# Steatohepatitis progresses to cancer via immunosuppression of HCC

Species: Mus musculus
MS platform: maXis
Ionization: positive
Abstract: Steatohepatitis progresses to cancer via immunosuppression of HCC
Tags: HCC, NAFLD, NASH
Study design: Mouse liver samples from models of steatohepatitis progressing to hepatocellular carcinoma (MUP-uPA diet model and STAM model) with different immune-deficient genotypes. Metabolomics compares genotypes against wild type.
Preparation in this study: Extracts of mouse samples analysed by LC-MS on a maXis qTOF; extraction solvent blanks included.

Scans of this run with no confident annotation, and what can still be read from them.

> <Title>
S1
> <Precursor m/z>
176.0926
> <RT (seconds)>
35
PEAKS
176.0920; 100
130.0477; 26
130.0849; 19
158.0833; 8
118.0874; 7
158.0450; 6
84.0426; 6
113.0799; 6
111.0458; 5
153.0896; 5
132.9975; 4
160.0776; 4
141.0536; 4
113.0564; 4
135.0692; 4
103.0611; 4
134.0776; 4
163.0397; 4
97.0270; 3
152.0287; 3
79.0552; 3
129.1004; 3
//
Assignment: Ion formula probably C7H14NO4+.

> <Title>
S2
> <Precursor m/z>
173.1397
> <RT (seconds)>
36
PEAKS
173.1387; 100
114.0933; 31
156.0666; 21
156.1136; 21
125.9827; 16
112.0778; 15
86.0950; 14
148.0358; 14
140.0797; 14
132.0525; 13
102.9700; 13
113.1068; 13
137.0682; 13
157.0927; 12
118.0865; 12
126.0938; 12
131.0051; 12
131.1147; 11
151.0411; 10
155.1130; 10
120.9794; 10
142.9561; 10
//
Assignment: Losses from the precursor: NH3 to 156.1136. Low-mass fragments fit 118.0865 C5H12NO2+, 113.1068 C6H13N2+.

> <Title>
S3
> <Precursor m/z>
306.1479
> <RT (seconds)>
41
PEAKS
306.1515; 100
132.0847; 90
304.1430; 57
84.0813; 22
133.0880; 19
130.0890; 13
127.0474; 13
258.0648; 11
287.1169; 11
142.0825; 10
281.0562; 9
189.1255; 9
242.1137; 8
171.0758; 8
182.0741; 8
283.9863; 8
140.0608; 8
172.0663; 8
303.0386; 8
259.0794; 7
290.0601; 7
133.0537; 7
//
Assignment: Low-mass fragments fit 84.0813 C5H10N+.

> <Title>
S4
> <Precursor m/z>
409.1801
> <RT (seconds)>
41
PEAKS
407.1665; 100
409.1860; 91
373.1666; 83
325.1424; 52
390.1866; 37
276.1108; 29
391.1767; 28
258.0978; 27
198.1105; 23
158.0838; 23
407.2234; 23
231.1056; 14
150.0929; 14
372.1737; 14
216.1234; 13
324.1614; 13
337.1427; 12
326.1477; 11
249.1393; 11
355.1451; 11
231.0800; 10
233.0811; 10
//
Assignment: Not annotated.

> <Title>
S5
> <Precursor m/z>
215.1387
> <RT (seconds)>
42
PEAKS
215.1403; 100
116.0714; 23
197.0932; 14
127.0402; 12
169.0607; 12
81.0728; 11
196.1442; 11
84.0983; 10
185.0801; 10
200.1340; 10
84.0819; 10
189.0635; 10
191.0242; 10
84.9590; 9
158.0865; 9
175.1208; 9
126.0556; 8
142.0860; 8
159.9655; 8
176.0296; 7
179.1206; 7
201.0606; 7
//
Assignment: Ion formula probably C10H19N2O3+.

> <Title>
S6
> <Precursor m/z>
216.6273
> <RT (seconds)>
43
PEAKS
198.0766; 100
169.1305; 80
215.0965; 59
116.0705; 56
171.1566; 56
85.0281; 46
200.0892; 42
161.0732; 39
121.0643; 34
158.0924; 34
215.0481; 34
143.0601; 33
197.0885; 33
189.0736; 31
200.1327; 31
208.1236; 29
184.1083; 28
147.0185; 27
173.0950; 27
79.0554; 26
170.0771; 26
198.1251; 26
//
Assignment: Unassigned.

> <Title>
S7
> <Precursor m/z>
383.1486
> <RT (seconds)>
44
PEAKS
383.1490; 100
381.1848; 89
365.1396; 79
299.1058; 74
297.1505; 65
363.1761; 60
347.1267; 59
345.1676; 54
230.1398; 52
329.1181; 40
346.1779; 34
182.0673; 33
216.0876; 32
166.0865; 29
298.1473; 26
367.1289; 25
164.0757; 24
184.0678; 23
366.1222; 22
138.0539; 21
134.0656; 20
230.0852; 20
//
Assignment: Losses from the precursor: H2O to 365.1396, 2 H2O to 347.1267, 3 H2O to 329.1181, C3H2O3 to 297.1505.

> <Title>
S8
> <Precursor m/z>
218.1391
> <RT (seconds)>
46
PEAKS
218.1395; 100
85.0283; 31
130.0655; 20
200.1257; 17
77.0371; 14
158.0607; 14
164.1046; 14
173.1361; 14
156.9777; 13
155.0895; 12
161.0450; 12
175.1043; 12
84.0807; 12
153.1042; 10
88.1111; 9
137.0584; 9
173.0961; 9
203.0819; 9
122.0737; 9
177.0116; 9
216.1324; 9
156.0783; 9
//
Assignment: Composition C10H20NO4+; not identified further.

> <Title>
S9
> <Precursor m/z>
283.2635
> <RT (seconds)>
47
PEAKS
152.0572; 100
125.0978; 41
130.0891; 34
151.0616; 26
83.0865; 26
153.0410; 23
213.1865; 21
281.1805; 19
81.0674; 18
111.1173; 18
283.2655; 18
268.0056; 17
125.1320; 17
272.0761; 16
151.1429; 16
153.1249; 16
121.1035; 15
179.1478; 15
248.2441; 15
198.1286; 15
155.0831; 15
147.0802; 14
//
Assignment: Ion formula probably C18H35O2+. Much of the strong signal is not assigned to this ion.

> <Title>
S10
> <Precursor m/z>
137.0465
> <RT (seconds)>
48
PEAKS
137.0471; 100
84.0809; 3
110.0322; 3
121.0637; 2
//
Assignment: Ion formula probably C5H5N4O+. This scan alone may not settle the call.

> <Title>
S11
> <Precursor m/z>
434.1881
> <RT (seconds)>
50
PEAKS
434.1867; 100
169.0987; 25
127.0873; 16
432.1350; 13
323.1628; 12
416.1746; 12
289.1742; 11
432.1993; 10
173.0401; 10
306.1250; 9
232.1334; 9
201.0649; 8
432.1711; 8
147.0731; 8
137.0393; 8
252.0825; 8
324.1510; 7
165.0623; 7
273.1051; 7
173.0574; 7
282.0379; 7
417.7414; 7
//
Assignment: Unassigned.

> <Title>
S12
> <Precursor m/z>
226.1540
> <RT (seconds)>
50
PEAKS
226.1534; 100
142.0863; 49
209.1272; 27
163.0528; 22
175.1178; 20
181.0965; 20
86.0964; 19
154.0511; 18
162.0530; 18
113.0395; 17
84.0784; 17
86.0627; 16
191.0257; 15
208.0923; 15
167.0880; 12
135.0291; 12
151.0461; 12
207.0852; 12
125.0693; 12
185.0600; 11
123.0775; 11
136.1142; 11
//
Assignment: Ion formula probably C11H20N3O2+. This scan alone may not settle the call.

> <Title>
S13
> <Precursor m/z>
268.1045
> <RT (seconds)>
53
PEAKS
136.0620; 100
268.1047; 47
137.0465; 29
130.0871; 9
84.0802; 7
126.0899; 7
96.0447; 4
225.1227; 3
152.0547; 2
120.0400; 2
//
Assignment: Likely Adenosine, Nc1ncnc2c1ncn2C1OC(CO)C(O)C1O (C10H13N5O4, [M+H]+). Class: Purine nucleosides.
Ranked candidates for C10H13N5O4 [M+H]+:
Adenosine, Nc1ncnc2c1ncn2C1OC(CO)C(O)C1O, p=0.75
not listed, p=0.25
Peak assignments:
84.0802: C5H10N+
96.0447: C5H6NO+
130.0871: C6H12NO2+
136.0620: C5H6N5+ protonated adenine
137.0465: C5H5N4O+
268.1047: precursor

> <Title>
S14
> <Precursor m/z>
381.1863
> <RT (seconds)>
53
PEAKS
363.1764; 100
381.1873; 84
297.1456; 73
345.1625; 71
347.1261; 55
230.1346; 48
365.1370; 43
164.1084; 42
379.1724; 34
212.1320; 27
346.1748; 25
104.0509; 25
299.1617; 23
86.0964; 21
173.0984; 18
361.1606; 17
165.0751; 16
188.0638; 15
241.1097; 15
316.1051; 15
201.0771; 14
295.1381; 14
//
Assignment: Ion formula probably C15H29N2O9+.

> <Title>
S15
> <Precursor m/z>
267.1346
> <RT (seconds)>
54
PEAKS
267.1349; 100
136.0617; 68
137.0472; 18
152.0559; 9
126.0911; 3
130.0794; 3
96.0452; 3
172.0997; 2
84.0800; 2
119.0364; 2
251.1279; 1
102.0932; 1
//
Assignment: Ranked ion formulas (unconfirmed): C13H19N2O4+ 0.32.

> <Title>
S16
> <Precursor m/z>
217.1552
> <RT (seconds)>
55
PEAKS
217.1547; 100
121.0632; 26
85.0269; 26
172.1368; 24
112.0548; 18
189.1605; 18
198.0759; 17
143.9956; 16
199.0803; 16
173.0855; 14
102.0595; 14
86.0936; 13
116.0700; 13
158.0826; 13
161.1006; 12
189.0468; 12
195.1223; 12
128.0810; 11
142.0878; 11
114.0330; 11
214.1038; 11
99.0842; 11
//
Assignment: Ion formula probably C10H21N2O3+. This scan alone may not settle the call. Much of the strong signal is not assigned to this ion.

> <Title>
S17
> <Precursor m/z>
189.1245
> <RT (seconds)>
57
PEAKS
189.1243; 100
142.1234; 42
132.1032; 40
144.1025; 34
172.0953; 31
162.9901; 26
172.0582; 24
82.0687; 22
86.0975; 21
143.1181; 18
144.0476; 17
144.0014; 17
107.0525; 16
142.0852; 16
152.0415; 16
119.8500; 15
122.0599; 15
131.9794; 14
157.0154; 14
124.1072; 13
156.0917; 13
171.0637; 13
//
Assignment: C8H17N2O3+; most likely C8H16N2O3 as [M+H]+. No structure assigned.

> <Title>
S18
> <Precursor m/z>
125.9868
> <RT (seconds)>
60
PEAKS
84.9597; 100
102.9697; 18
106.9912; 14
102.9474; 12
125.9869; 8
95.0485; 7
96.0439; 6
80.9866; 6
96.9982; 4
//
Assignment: Ion formula probably C3H6Cl2N+. This scan alone may not settle the call.
Peak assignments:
84.9597: CH3Cl2+ (C2H3N lost)
125.9869: precursor

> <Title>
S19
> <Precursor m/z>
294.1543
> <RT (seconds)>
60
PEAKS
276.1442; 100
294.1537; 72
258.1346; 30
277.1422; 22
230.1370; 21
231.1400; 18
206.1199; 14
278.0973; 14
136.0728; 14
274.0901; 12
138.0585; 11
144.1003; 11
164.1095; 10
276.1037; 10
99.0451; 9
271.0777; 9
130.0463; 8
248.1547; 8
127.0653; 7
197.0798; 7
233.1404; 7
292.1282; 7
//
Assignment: Composition C12H24NO7+; not identified further. This scan alone may not settle the call.

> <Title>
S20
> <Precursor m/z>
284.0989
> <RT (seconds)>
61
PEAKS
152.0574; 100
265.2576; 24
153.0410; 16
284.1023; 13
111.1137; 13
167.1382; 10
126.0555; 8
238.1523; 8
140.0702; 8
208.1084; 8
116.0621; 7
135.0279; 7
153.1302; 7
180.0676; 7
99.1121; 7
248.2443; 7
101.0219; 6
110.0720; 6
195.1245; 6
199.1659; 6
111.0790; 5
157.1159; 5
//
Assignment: C10H14N5O5+; most likely C10H13N5O5 as [M+H]+. No structure assigned.
Peak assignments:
110.0720: C5H8N3+
126.0555: C6H8NO2+
140.0702: C7H10NO2+
152.0574: C5H6N5O+
153.0410: C5H5N4O2+
284.1023: precursor

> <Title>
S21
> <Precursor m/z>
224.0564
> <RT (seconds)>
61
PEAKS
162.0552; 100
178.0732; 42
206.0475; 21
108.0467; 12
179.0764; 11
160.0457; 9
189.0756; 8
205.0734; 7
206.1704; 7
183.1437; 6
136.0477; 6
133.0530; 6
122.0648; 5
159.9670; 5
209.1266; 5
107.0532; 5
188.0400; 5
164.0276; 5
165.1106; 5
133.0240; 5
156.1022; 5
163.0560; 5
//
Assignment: Ion formula probably C10H10NO5+.
Peak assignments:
162.0552: C9H8NO2+ (CH2O3 lost)

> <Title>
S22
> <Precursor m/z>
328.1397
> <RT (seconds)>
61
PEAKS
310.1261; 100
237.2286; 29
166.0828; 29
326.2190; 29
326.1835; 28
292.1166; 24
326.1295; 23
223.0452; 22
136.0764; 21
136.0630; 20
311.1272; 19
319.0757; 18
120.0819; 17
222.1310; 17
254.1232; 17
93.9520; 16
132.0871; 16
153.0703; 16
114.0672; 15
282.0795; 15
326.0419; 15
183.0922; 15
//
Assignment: Low-mass fragments fit 136.0764 C8H10NO+, 120.0819 C8H10N+.
